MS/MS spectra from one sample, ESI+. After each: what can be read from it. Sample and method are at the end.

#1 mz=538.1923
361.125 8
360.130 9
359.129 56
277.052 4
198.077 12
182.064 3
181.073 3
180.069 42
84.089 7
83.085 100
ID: Fragments with one fitting formula: 83.085 C6H11+. Ranked ion formulas (unconfirmed): C22H34N3NaO9P+ 0.12. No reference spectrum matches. Eluted at 0.8 min.

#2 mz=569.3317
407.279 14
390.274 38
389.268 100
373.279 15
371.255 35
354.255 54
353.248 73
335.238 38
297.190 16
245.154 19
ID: Ion formula C30H49O10+; adduct and structure open. Eluted at 3.8 min.

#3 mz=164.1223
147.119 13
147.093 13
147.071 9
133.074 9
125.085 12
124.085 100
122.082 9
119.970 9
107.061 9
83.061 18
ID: Formula: undetermined. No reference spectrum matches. Eluted at 9.8 min.

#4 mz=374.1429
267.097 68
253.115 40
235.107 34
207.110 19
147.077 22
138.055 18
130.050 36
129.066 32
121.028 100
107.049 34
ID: Fragments with one fitting formula: 147.077 C5H11N2O3+, 138.055 C7H8NO2+, 130.050 C5H8NO3+, 129.066 C5H9N2O2+, 107.049 C7H7O+. Formula: undetermined. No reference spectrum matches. Eluted at 2.4 min.

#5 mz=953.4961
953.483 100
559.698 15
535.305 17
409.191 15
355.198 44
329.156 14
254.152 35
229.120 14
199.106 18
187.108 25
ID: Formula: undetermined. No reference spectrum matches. Eluted at 2.2 min.

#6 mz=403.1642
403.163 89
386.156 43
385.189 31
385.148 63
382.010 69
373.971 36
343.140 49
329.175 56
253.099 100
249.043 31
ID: Formula: undetermined. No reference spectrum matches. Eluted at 3.8 min.

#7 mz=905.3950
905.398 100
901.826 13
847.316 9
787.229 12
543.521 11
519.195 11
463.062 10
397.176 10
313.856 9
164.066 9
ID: Tentative composition C49H54N8NaO8+. Eluted at 3.7 min.
Assigned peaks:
  905.398: C49H54N8NaO8+ precursor
  847.316: C45H44N8NaO8+ loss of C4H10

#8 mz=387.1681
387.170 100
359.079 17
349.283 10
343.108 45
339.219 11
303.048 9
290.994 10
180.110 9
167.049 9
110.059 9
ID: Formula: undetermined. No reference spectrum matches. Eluted at 4.1 min.

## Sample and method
Organism: Homo sapiens
Acquired on: impact
Material: feces
Time: day 6
Method: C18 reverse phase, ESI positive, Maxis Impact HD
Extract: ethanol-water (9:1)
Clinical group: healthy
Title: Malawi Legume Study
Tags: Stool, metabolomics
